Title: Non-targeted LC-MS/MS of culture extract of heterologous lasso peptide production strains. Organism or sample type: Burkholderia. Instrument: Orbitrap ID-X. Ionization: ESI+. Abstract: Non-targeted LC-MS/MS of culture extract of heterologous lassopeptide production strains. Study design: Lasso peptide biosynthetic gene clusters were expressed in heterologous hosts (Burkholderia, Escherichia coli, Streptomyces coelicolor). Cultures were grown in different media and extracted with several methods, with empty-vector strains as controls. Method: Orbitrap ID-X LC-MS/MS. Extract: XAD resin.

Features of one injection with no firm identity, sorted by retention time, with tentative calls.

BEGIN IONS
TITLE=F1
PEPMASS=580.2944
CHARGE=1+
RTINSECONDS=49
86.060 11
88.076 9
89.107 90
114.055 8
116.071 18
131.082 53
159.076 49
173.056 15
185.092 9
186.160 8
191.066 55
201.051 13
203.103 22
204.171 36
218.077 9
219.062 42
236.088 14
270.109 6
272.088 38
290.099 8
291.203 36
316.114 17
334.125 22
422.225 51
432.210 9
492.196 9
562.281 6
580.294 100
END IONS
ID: By mass alone: 173.056 C6H9N2O4+, 159.076 C6H11N2O3+, 131.082 C5H11N2O2+, 116.071 C5H10NO2+, 114.055 C5H8NO2+, 89.107 C4H13N2+, 88.076 C4H10NO+, 86.060 C4H8NO+.

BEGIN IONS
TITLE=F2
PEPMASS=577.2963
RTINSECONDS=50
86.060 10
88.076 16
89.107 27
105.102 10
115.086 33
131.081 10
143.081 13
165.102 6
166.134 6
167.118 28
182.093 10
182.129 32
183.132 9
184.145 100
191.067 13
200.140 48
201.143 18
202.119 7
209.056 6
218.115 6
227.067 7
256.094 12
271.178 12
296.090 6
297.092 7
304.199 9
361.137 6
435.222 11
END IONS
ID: By mass alone: 167.118 C9H15N2O+, 166.134 C9H16N3+, 165.102 C9H13N2O+, 143.081 C6H11N2O2+, 131.081 C5H11N2O2+, 115.086 C5H11N2O+, 105.102 C4H13N2O+, 89.107 C4H13N2+, 88.076 C4H10NO+, 86.060 C4H8NO+.

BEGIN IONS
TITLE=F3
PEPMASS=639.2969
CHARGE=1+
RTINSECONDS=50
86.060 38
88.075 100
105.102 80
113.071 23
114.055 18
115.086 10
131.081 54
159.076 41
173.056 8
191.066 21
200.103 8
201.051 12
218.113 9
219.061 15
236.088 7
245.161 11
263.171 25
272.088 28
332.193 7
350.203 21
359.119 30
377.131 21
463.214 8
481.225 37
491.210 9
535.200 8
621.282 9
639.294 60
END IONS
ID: [M+H]+ of C23H42N8O13; a weak lead is NCCCCNC(=O)C(CCCN(O)C=O)NC(=O)C(CO)NC(=O)C(NC(=O)C(CCCN(O)O)NC=O)C(O)C(=O)O or something close to it.
Peak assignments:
639.294 precursor
621.282 C23H41N8O12+ (H2O lost)
535.200 C19H31N6O12+
491.210 C18H31N6O10+
481.225 C17H33N6O10+
350.203 C13H28N5O6+
332.193 C13H26N5O5+
272.088 C10H14N3O6+
263.171 C10H23N4O4+
245.161 C10H21N4O3+
236.088 C7H14N3O6+
219.061 C7H11N2O6+
218.113 C8H16N3O4+
201.051 C7H9N2O5+
200.103 C8H14N3O3+
191.066 C6H11N2O5+
173.056 C6H9N2O4+
159.076 C6H11N2O3+
131.081 C5H11N2O2+
115.086 C5H11N2O+
114.055 C5H8NO2+
113.071 C5H9N2O+
105.102 C4H13N2O+
88.075 C4H10NO+
86.060 C4H8NO+

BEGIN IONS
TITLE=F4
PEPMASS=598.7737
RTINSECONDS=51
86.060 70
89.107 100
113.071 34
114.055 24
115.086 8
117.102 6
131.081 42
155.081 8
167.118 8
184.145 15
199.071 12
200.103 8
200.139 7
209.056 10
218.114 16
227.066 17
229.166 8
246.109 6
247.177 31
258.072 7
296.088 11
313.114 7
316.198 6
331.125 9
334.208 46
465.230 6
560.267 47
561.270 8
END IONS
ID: By mass alone: 155.081 C7H11N2O2+, 131.081 C5H11N2O2+, 117.102 C5H13N2O+, 115.086 C5H11N2O+, 114.055 C5H8NO2+, 113.071 C5H9N2O+, 89.107 C4H13N2+, 86.060 C4H8NO+.

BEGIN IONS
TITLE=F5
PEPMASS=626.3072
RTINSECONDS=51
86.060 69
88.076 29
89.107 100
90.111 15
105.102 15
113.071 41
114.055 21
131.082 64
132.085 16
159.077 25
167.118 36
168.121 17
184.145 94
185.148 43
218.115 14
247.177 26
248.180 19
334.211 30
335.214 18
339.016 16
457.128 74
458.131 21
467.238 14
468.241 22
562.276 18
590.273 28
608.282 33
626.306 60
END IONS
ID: By mass alone: 167.118 C9H15N2O+, 159.077 C6H11N2O3+, 131.082 C5H11N2O2+, 114.055 C5H8NO2+, 113.071 C5H9N2O+, 105.102 C4H13N2O+, 89.107 C4H13N2+, 88.076 C4H10NO+, 86.060 C4H8NO+.

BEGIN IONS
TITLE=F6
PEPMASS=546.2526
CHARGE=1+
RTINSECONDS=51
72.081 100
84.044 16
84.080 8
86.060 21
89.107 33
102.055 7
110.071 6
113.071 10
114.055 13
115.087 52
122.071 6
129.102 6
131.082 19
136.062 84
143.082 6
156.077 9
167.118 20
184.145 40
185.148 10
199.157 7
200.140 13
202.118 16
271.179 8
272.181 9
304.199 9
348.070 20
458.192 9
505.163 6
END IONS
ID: By mass alone: 167.118 C9H15N2O+, 143.082 C6H11N2O2+, 136.062 C5H6N5+, 131.082 C5H11N2O2+, 129.102 C6H13N2O+, 122.071 C6H8N3+, 115.087 C5H11N2O+, 114.055 C5H8NO2+, 113.071 C5H9N2O+, 110.071 C5H8N3+, 102.055 C4H8NO2+, 89.107 C4H13N2+, 86.060 C4H8NO+, 84.080 C5H10N+, 84.044 C4H6NO+, 72.081 C4H10N+. Often a marker: 136.062 (protonated adenine), 84.044 (glutamate or glutamine fragment); isomers are possible.

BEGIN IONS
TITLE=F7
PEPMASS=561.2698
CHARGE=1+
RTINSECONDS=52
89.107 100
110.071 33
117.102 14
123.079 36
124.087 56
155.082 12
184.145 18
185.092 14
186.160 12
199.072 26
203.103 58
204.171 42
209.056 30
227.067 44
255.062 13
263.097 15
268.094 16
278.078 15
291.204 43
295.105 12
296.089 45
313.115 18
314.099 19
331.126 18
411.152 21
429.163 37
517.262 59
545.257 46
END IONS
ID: By mass alone: 155.082 C7H11N2O2+, 124.087 C6H10N3+, 117.102 C5H13N2O+, 110.071 C5H8N3+, 89.107 C4H13N2+. Often a marker: 110.071 (histidine immonium); isomers are possible.

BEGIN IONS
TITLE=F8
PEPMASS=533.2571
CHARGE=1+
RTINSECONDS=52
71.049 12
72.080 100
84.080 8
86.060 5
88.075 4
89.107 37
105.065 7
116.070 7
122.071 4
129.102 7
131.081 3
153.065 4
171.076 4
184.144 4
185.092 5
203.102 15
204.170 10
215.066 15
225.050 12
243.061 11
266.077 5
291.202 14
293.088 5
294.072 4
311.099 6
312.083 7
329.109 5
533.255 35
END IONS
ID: [M+H]+ of C21H36N6O10; a weak lead is CC(N)C(=O)NC(CCC(=O)NC(CCCC(N)C(=O)O)C(=O)NC(C)C(=O)NC(C)C(=O)O)C(=O)O or something close to it. Class: Carboxylic acids and derivatives. A better scan would help confirm this.
Peak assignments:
533.255 precursor
329.109 C12H17N4O7+
312.083 C12H14N3O7+
311.099 C12H15N4O6+
291.202 C12H27N4O4+
266.077 C11H12N3O5+
243.061 C9H11N2O6+
225.050 C9H9N2O5+
215.066 C8H11N2O5+
204.170 C9H22N3O2+
203.102 C8H15N2O4+
185.092 C8H13N2O3+
129.102 C6H13N2O+
116.070 C5H10NO2+
105.065 C3H9N2O2+
89.107 C4H13N2+
86.060 C4H8NO+
84.080 C5H10N+
72.080 C4H10N+
71.049 C4H7O+
Chance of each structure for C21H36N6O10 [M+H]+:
51% CC(N)C(=O)NC(CCC(=O)NC(CCCC(N)C(=O)O)C(=O)NC(C)C(=O)NC(C)C(=O)O)C(=O)O
49% other

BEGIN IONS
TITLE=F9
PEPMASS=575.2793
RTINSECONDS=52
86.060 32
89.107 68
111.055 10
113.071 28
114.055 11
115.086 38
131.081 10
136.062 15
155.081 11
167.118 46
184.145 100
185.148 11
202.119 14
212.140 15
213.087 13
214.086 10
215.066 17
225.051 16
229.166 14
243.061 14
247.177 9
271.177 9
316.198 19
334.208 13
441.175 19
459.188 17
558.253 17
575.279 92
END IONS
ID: Tentative composition C22H39N8O10+. This ion alone may not settle the call.
Peak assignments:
575.279 precursor
558.253 C22H36N7O10+ (NH3 lost)
459.188 C20H25N7O6+•
334.208 C13H28N5O5+
316.198 C13H26N5O4+
271.177 C12H23N4O3+
247.177 C10H23N4O3+
243.061 C9H11N2O6+
229.166 C10H21N4O2+
225.051 C9H9N2O5+
215.066 C8H11N2O5+
214.086 C13H12NO2+
213.087 C9H13N2O4+
212.140 C10H18N3O2+
202.119 C8H16N3O3+
184.145 C9H18N3O+
167.118 C9H15N2O+
155.081 C7H11N2O2+
136.062 C5H6N5+
131.081 C5H11N2O2+
115.086 C5H11N2O+
114.055 C5H8NO2+
113.071 C5H9N2O+
111.055 C5H7N2O+
89.107 C4H13N2+
86.060 C4H8NO+

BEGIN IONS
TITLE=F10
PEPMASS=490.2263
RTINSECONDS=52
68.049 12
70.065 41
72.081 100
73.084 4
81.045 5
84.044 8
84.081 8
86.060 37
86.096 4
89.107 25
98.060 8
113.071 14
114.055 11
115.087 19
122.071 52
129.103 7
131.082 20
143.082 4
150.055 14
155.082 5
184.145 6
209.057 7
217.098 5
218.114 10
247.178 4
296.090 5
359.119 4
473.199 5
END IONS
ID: By mass alone: 155.082 C7H11N2O2+, 131.082 C5H11N2O2+, 129.103 C6H13N2O+, 122.071 C6H8N3+, 115.087 C5H11N2O+, 114.055 C5H8NO2+, 113.071 C5H9N2O+, 98.060 C5H8NO+, 89.107 C4H13N2+, 86.060 C4H8NO+, 84.081 C5H10N+, 84.044 C4H6NO+, 72.081 C4H10N+, 70.065 C4H8N+, 68.049 C4H6N+. Often a marker: 70.065 (proline immonium); isomers are possible. Tentative formulas, best first: C18H32N7O9+ (score 0.24, explains 100%).

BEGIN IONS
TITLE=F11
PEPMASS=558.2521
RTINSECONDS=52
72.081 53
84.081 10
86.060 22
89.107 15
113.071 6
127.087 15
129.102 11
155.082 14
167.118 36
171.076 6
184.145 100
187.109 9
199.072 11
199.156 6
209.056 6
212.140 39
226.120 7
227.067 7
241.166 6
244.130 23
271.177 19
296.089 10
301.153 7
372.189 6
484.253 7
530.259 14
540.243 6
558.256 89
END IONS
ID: Tentative formulas, best first: C21H40N3O14+ (score 0.75, explains 96%). The first would be C21H39N3O14 as [M+H]+. Under C21H40N3O14+: main product ions: 244.130 C10H18N3O4+, 227.067 C9H11N2O5+, 212.140 C10H18N3O2+, 209.056 C9H9N2O4+, 199.072 C8H11N2O4+, 187.109 C8H15N2O3+, 184.145 C9H18N3O+, 171.076 C7H11N2O3+, 167.118 C9H15N2O+, 155.082 C7H11N2O2+, 129.102 C6H13N2O+, 127.087 C6H11N2O+, 113.071 C5H9N2O+, 89.107 C4H13N2+, 86.060 C4H8NO+, 84.081 C5H10N+, 72.081 C4H10N+.

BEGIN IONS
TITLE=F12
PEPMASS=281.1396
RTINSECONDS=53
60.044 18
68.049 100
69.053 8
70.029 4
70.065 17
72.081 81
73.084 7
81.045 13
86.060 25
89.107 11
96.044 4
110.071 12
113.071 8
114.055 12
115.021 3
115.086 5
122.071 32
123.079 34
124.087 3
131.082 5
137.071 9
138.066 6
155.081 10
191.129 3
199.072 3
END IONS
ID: By mass alone: 137.071 C7H9N2O+, 122.071 C6H8N3+, 113.071 C5H9N2O+, 110.071 C5H8N3+, 89.107 C4H13N2+, 86.060 C4H8NO+, 81.045 C4H5N2+, 72.081 C4H10N+, 70.065 C4H8N+, 68.049 C4H6N+, 60.044 C2H6NO+. Often a marker: 70.065 (proline immonium); isomers are possible.

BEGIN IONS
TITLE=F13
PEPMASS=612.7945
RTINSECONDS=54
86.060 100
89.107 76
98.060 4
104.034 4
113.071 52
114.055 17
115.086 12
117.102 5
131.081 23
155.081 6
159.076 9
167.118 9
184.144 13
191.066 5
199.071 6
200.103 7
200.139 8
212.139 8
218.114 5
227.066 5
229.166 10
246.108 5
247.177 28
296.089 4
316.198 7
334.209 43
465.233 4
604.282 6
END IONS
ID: By mass alone: 167.118 C9H15N2O+, 159.076 C6H11N2O3+, 131.081 C5H11N2O2+, 115.086 C5H11N2O+, 114.055 C5H8NO2+, 113.071 C5H9N2O+, 89.107 C4H13N2+, 86.060 C4H8NO+.

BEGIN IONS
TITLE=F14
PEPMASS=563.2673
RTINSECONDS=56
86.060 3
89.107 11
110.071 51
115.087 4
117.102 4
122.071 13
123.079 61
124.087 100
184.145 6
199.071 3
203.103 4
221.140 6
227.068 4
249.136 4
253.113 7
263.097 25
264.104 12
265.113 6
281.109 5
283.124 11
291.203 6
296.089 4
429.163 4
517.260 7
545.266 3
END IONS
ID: By mass alone: 124.087 C6H10N3+, 122.071 C6H8N3+, 110.071 C5H8N3+, 89.107 C4H13N2+. Often a marker: 110.071 (histidine immonium); isomers are possible.

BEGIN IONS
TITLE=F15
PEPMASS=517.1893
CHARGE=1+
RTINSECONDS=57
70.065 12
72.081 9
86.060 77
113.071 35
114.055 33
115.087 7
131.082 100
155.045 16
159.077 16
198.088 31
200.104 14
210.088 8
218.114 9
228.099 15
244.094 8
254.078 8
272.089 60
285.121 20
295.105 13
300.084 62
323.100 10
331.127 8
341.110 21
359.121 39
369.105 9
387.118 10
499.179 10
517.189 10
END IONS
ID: Tentative composition C19H29N6O11+. This ion alone may not settle the call.
Peak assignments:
517.189 precursor
499.179 C19H27N6O10+ (H2O lost)
369.105 C14H17N4O8+
359.121 C13H19N4O8+
341.110 C13H17N4O7+
323.100 C13H15N4O6+
300.084 C13H16O8+•
295.105 C12H15N4O5+
272.089 C10H14N3O6+
254.078 C10H12N3O5+
228.099 C9H14N3O4+
218.114 C8H16N3O4+
210.088 C9H12N3O3+
200.104 C8H14N3O3+
198.088 C8H12N3O3+
159.077 C6H11N2O3+
155.045 C6H7N2O3+
131.082 C5H11N2O2+
115.087 C5H11N2O+
114.055 C5H8NO2+
113.071 C5H9N2O+
86.060 C4H8NO+
72.081 C4H10N+
70.065 C4H8N+

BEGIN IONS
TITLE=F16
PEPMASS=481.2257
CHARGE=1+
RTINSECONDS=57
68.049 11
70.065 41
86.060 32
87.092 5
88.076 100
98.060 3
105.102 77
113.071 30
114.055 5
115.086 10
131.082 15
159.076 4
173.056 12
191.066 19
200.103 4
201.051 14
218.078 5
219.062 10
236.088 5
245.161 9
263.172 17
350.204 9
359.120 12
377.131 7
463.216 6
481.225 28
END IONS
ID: By mass alone: 173.056 C6H9N2O4+, 131.082 C5H11N2O2+, 115.086 C5H11N2O+, 114.055 C5H8NO2+, 113.071 C5H9N2O+, 105.102 C4H13N2O+, 88.076 C4H10NO+, 87.092 C4H11N2+, 86.060 C4H8NO+, 70.065 C4H8N+, 68.049 C4H6N+. Often a marker: 70.065 (proline immonium); isomers are possible. Tentative formulas, best first: C17H33N6O10+ (score 0.12, explains 100%).

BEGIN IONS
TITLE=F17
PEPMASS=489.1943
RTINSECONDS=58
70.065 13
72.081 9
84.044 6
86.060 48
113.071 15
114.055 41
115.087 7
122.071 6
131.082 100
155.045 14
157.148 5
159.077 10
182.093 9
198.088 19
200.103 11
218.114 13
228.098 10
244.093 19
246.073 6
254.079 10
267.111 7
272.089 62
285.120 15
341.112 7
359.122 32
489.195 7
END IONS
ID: By mass alone: 155.045 C6H7N2O3+, 131.082 C5H11N2O2+, 122.071 C6H8N3+, 115.087 C5H11N2O+, 114.055 C5H8NO2+, 113.071 C5H9N2O+, 86.060 C4H8NO+, 84.044 C4H6NO+, 72.081 C4H10N+, 70.065 C4H8N+. Tentative formulas, best first: C18H29N6O10+ (score 0.08, explains 100%).

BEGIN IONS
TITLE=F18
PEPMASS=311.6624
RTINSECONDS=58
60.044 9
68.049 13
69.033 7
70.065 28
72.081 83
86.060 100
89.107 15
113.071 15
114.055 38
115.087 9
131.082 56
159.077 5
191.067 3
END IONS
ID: By mass alone: 89.107 C4H13N2+, 86.060 C4H8NO+, 72.081 C4H10N+, 70.065 C4H8N+, 69.033 C4H5O+, 68.049 C4H6N+, 60.044 C2H6NO+. Often a marker: 70.065 (proline immonium); isomers are possible.

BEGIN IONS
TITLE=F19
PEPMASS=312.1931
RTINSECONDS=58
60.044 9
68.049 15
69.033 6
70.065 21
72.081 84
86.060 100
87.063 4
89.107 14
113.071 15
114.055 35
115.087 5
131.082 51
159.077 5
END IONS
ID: [M+H]+ of C15H25N3O4; a weak lead is Val-pro-pro, CC(C)C(N)C(=O)N1CCCC1C(=O)N1CCCC1C(=O)O or something close to it. Class: Polypeptides.
Peak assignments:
159.077 C6H11N2O3+
131.082 C5H11N2O2+
115.087 C5H11N2O+
114.055 C5H8NO2+
113.071 C5H9N2O+
89.107 C4H13N2+
86.060 C4H8NO+
72.081 C4H10N+
70.065 C4H8N+
69.033 C4H5O+
68.049 C4H6N+
60.044 C2H6NO+
Chance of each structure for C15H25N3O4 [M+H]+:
65% Val-pro-pro, CC(C)C(N)C(=O)N1CCCC1C(=O)N1CCCC1C(=O)O
35% other
